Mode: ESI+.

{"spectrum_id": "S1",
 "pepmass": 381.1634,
 "peakList": [[222.0772, 999, "C11H12NO4+"], [223.0835, 170], [204.0660, 160, "C11H10NO3+"], [239.0557, 147, "C11H11O6+"], [178.0526, 125], [232.0569, 119], [250.0721, 103, "C12H12NO5+"], [331.2117, 89], [206.0830, 65, "C11H12NO3+"], [203.1108, 52], [222.0347, 50], [105.0395, 50], [224.0746, 44], [322.9930, 44], [231.1242, 44, "C11H19O5+"], [169.0017, 42], [233.0665, 41, "C9H13O7+"], [363.1895, 40], [159.1219, 39], [193.0797, 36], [162.0438, 35], [137.0633, 34], [301.0602, 34], [121.9729, 34], [202.1098, 33], [251.0597, 33], [165.0562, 32], [313.1982, 32], [291.8541, 31], [224.9343, 31], [228.0637, 30], [230.1310, 30], [219.1189, 30], [227.1615, 30], [237.0835, 30], [243.1873, 30]]}
Result: Likely formula C18H24N2O7 ([M+H]+, ion C18H25N2O7+). Likely class: Carboxylic acids and derivatives. RT = 192 s

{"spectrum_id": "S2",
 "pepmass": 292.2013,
 "peakList": [[209.1298, 999, "C11H17N2O2+ (C5H9N lost)"], [292.2020, 969, "C16H26N3O2+ (precursor)"], [145.0543, 403], [208.1438, 377], [102.0969, 302], [202.1115, 292, "C12H14N2O+•"], [218.1313, 286], [125.0738, 275], [210.1298, 211, "C15H16N+ (CH10N2O2 lost)"], [203.1114, 136], [99.0538, 107], [245.1577, 103], [205.0830, 98], [192.1228, 88], [123.1225, 87], [159.0703, 85], [216.1247, 85], [219.1278, 85], [227.1423, 75], [274.2026, 73], [169.1028, 64, "C13H13+"], [95.0922, 63], [276.1840, 63], [133.1036, 62], [202.0883, 62], [125.0288, 60], [132.9411, 60], [138.9955, 59], [160.0720, 59], [96.1011, 58], [134.0778, 56], [187.0040, 56], [191.1220, 55], [185.1206, 54], [135.0422, 51], [189.0849, 51]]}
Result: Likely formula C16H25N3O2 ([M+H]+, ion C16H26N3O2+). Likely class: Organonitrogen compounds. This scan alone may not settle the call. RT = 220 s.
Possible structures for C16H25N3O2 [M+H]+ (probability): Cc1cc(NC(=O)C(C)(C)C)ncc1NC(=O)C(C)(C)C (0.15) | Cc1cnc(NC(=O)C(C)(C)C)cc1NC(=O)C(C)(C)C (in silico) (0.03) | none of these (0.82)

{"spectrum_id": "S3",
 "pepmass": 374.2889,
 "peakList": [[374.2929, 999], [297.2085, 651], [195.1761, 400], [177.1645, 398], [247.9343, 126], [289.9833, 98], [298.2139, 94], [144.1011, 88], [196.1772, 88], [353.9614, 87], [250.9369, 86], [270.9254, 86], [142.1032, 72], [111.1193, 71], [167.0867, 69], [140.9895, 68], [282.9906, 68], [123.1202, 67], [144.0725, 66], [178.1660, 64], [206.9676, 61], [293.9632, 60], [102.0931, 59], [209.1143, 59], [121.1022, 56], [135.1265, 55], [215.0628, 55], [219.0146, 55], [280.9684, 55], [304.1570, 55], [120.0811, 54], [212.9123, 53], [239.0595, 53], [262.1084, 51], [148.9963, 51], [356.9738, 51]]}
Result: Ranked ion formulas (unconfirmed): C20H40NO5+ (39% of fragment height). Fragments with one fitting formula: 121.1022 C9H13+, 120.0811 C8H10N+, 102.0931 C5H12NO+. RT = 244 s

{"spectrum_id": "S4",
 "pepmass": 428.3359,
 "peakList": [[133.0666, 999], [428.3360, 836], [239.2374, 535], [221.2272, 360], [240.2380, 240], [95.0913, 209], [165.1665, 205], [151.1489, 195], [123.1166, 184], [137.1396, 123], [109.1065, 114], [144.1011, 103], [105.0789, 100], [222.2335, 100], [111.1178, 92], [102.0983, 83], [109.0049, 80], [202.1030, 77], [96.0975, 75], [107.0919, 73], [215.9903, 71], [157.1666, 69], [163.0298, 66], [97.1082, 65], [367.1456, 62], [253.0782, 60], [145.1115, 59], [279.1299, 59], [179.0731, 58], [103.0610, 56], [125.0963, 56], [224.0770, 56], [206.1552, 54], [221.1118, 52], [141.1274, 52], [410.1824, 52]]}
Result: Ranked ion formulas (unconfirmed): C24H46NO5+ (47% of fragment height). Assuming C24H46NO5+: fragments: 239.2374 C16H31O+, 221.2272 C16H29+, 206.1552 C13H20NO+, 151.1489 C11H19+, 141.1274 C9H17O+, 133.0666 C9H9O+, 125.0963 C8H13O+, 123.1166 C9H15+, 111.1178 C8H15+. RT = 309 s

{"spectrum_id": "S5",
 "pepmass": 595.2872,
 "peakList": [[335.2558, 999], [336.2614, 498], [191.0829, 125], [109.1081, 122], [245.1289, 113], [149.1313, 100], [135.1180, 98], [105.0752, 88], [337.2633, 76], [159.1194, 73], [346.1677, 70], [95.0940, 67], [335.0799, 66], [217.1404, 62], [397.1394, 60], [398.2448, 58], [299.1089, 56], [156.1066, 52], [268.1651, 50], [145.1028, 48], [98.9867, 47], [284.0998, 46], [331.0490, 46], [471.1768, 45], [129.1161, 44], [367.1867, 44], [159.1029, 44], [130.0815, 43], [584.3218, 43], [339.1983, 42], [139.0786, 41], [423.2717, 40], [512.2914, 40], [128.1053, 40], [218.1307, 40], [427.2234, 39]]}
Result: Tentative composition C27H48O12P+. This scan alone may not settle the call. RT = 315 s

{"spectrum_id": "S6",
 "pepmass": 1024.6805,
 "peakList": [[439.2926, 999], [354.2385, 781], [652.4073, 570], [737.4595, 559], [553.3365, 529], [554.3377, 302], [794.4795, 283], [653.4075, 269], [440.2912, 268], [738.4634, 260], [496.3100, 140], [907.5648, 139, "C43H75N10O11+"], [355.2403, 131], [326.2448, 123], [908.5690, 117, "C45H78N7O12+"], [441.2907, 110], [795.4862, 102], [356.1887, 96], [522.2638, 91], [299.1721, 89], [242.1513, 84, "C11H20N3O3+"], [739.4688, 81], [469.2723, 67], [497.3149, 67], [586.4049, 63], [540.3143, 56], [654.4042, 55], [384.2266, 54], [624.4091, 43], [271.1743, 43], [457.2284, 39], [467.3235, 39], [625.4055, 38], [184.0777, 38], [198.1548, 37], [796.4986, 36]]}
Result: Tentative composition C49H90N11O12+. RT = 347 s

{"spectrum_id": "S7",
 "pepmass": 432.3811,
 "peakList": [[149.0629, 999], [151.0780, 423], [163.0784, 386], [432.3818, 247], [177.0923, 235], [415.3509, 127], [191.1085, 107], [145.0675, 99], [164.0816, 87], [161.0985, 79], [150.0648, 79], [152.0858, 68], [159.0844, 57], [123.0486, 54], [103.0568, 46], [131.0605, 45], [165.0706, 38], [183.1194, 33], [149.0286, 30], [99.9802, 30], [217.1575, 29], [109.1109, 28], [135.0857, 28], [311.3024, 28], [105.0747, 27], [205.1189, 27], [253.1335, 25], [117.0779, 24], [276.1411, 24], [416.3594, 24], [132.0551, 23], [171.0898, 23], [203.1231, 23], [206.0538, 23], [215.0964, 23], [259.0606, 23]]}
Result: Tentative composition C28H50NO2+. This scan alone may not settle the call. Some main peaks are unassigned, so the spectrum may be mixed. RT = 430 s

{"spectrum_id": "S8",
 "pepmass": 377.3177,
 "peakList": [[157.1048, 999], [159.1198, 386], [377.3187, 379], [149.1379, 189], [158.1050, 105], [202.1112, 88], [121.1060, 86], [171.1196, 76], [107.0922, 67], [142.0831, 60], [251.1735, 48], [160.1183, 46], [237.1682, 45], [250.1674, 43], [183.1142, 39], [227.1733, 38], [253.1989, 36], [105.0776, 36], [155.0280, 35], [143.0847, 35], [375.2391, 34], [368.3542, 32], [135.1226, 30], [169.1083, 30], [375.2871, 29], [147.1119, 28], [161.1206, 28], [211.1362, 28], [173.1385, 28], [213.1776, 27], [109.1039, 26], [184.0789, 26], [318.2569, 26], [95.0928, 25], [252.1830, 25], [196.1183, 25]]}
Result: Tentative composition C23H46KO+. This ion alone may not settle the call. Some main peaks are unassigned, so the spectrum may be mixed. RT = 430 s

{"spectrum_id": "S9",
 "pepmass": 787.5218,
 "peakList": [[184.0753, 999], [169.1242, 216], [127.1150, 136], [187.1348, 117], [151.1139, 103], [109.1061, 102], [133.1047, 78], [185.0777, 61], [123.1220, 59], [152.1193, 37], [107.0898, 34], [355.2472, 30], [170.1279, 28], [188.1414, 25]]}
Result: Fragments with one fitting formula: 169.1242 C10H17O2+, 151.1139 C10H15O+. RT = 431 s

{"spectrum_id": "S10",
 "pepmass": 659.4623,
 "peakList": [[659.4608, 999, "C36H64N2NaO7+ (precursor)"], [599.4418, 368, "C34H60N2NaO5+ (C2H4O2 lost)"], [223.1409, 217], [600.4330, 199, "C36H58NO6+ (H6NNaO lost)"], [547.3325, 190], [381.2765, 180], [577.4520, 180, "C35H61O6+ (CH3N2NaO lost)"], [334.1262, 170], [239.0924, 164, "C12H15O5+"], [465.3341, 147], [353.2082, 112], [269.1434, 108, "C17H19NO2+•"], [333.1374, 108], [418.2725, 105], [463.2908, 105, "C24H42NNaO6+•"], [279.1617, 101, "C16H23O4+"], [487.3253, 96], [184.0724, 92], [195.0992, 91], [196.1098, 71, "C12H15NNa+"], [139.1255, 70], [417.2689, 68, "C25H37O5+"], [193.0854, 64], [257.1192, 61, "C16H17O3+"], [306.1969, 60], [336.2665, 59, "C22H35NNa+"], [240.0976, 57], [313.1940, 54], [382.2923, 54, "C20H41NNaO4+"], [601.4234, 54], [120.9744, 53], [270.1567, 52, "C10H24NO7+"], [519.3610, 52], [206.1968, 51], [340.3896, 51], [177.1684, 50]]}
Result: Tentative composition C36H64N2NaO7+. This spectrum alone may not be enough to confirm it. RT = 514 s

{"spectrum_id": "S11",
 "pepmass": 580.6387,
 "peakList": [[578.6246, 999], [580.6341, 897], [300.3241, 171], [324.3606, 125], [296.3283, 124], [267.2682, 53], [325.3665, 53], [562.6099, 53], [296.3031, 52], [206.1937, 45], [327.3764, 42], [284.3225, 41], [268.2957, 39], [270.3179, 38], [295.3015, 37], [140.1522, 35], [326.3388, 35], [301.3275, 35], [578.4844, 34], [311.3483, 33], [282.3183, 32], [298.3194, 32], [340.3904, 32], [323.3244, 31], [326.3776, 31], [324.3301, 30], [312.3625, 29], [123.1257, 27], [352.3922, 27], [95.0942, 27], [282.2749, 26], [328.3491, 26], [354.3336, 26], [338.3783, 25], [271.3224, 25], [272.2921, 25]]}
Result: Ranked ion formulas (unconfirmed): C39H82NO+ (38% of fragment height). RT = 610 s

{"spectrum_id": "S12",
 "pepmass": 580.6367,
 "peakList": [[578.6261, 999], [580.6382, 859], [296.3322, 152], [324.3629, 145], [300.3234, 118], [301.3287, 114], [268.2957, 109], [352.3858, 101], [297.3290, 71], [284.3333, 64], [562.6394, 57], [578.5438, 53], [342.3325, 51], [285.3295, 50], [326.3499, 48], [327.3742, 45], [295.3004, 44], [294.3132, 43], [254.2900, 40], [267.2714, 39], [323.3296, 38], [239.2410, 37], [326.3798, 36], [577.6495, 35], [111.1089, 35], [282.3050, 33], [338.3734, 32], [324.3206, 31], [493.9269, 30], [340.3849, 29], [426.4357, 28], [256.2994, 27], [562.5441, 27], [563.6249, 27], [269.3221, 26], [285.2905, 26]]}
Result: Tentative composition C39H82NO+. RT = 721 s

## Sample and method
Organism: Trachymyrmex septentrionalis
Acquired on: impact
Preparation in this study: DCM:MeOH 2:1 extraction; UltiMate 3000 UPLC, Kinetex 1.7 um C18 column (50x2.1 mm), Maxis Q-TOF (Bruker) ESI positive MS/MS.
Sample metadata: extract: dichloromethane-methanol 2:1; treatment: Trichoderma sp. JKS1921; material: ant
Data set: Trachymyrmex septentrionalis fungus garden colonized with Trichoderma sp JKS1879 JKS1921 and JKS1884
